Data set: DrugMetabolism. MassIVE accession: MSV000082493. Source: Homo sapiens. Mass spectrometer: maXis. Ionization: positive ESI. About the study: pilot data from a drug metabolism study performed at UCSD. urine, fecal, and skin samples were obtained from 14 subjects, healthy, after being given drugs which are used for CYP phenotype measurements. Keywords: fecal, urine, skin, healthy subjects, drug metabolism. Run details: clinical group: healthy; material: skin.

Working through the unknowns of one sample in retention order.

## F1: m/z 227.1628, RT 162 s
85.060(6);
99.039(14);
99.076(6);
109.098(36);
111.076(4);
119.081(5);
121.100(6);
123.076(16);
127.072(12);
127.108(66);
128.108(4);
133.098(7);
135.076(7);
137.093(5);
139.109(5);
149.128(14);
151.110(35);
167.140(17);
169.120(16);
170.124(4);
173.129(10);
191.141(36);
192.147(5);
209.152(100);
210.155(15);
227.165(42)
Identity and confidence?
Ion C13H23O3+, likely [M+H]+ of C13H22O3; structure open.

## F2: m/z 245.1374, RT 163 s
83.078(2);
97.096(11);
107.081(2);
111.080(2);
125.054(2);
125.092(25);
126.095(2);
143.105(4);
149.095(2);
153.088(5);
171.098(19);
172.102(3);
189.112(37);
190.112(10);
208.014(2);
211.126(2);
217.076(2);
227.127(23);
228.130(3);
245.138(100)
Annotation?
Best ion formula, uncertain: C12H21O5+. A better scan would help confirm this.

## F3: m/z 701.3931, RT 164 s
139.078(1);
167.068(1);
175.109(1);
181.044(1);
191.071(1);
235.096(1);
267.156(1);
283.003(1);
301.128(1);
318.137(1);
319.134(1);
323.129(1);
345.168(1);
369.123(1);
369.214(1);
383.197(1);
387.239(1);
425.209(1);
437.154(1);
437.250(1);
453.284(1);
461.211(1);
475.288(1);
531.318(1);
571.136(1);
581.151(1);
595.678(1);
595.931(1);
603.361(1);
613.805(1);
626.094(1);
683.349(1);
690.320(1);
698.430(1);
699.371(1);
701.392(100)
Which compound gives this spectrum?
The ion is C30H62NaO16+. Another ion of the same compound would help confirm this.

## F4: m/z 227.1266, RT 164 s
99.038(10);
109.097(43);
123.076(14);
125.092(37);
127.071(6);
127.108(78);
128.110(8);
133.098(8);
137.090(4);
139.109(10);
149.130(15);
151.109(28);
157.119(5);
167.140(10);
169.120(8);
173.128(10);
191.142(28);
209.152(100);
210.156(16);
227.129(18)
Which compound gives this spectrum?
Best ion formula, uncertain: C12H19O4+. A better scan would help confirm this. Some main peaks are unassigned, so the spectrum may be mixed.

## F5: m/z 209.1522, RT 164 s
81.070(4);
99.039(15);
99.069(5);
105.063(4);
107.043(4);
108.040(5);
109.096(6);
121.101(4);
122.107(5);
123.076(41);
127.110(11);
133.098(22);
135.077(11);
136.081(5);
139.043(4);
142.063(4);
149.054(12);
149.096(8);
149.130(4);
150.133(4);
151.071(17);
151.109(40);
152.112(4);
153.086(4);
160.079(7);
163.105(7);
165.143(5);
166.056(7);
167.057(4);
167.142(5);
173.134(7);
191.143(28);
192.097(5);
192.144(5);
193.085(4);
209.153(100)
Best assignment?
The ion is C13H21O2+. A better scan would help confirm this.

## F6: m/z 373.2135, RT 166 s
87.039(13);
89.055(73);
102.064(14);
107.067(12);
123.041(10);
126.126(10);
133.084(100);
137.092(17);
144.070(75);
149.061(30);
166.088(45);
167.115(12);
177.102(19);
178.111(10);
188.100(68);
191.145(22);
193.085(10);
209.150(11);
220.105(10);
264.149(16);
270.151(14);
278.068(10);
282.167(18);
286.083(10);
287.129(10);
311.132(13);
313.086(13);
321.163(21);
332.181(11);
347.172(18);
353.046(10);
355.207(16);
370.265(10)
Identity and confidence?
By mass alone: 126.126 C8H16N+, 102.064 C3H8N3O+. Formula: undetermined. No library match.

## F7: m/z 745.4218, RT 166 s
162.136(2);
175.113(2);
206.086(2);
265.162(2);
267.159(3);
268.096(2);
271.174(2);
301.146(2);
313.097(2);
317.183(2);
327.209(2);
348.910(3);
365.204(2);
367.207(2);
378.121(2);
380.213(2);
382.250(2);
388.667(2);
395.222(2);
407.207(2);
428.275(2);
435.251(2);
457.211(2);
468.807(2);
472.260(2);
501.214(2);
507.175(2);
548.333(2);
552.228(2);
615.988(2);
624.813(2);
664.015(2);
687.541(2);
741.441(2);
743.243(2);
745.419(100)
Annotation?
Best ion formula, uncertain: C32H66NaO17+. Another ion of the same compound would help confirm this. (p = 0.71).
Peak formulas, by exact mass: 745.419 C32H66NaO17+ precursor | 501.214 C18H38NaO14+ | 435.251 C19H40NaO9+ | 407.207 C22H31O7+ | 301.146 C11H25O9+ | 267.159 C15H23O4+ | 265.162 C12H25O6+

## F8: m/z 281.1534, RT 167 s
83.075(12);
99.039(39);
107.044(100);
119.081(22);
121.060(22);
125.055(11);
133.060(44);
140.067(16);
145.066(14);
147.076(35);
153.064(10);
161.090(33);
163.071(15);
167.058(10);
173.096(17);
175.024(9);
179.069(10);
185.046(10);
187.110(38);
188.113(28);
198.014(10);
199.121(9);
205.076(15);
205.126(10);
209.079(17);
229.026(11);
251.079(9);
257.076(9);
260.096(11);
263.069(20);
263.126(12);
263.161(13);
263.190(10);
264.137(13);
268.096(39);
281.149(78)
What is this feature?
Best ion formula, uncertain: C19H21O2+. A better scan would help confirm this. Some main peaks are unassigned, so the spectrum may be mixed.

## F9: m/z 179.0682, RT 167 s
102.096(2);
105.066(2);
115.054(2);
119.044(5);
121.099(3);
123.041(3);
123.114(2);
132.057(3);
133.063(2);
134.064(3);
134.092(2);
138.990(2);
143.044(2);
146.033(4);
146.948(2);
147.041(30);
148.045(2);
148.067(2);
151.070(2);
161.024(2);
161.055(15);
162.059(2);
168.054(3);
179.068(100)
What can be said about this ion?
Best ion formula, uncertain: C10H11O3+. A better scan would help confirm this.

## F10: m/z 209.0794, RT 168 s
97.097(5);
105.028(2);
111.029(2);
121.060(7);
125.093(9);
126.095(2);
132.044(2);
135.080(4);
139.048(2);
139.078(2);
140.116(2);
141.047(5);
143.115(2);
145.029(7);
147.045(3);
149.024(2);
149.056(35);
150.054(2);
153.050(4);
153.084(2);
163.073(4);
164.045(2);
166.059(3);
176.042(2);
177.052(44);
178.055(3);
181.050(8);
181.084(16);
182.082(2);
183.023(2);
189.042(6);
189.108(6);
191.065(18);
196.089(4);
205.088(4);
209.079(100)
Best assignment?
The ion is C11H13O4+.

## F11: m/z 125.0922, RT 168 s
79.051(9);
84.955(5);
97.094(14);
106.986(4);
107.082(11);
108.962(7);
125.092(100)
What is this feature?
Best ion formula, uncertain: C6H14NaO+. A better scan would help confirm this.

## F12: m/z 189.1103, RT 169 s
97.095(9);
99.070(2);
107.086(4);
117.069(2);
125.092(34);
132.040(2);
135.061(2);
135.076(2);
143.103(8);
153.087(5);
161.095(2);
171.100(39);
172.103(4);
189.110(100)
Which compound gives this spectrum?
The ion is C9H17O4+. A better scan would help confirm this.

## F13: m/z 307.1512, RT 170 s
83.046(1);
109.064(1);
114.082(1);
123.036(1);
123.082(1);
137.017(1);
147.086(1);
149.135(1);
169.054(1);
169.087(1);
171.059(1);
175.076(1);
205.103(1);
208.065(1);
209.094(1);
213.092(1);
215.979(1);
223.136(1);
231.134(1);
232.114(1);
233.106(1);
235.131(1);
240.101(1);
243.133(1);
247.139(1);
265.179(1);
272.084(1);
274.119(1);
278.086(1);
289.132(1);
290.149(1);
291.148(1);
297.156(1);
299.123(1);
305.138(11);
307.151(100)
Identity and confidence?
Best ion formula, uncertain: C15H24NaO5+. A better scan would help confirm this.

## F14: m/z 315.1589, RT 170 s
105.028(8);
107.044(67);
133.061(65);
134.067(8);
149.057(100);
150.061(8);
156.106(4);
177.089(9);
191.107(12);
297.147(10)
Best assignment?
Best ion formula, uncertain: C19H23O4+. A better scan would help confirm this. Some main peaks are unassigned, so the spectrum may be mixed.

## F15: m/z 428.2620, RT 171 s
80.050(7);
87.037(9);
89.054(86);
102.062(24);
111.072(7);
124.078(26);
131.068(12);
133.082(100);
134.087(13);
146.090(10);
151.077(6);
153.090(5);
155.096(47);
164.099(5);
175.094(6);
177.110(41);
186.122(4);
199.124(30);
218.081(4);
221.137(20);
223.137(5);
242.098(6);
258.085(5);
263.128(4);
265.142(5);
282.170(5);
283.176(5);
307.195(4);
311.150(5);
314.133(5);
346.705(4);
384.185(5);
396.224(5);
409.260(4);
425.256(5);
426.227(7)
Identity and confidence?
By mass alone: 146.090 C5H12N3O2+, 80.050 C5H6N+. Formula: undetermined. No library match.

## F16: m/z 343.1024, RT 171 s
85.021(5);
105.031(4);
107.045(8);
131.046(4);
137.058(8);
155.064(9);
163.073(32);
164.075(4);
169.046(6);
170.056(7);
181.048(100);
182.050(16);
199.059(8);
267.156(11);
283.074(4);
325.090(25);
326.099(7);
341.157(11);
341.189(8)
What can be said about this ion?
Best ion formula, uncertain: C15H19O9+. A better scan would help confirm this. (p = 0.77).
Peak formulas, by exact mass: 325.090 C15H17O8+ loss of H2O | 199.059 C9H11O5+ | 181.048 C9H9O4+ | 163.073 C10H11O2+ | 137.058 C8H9O2+
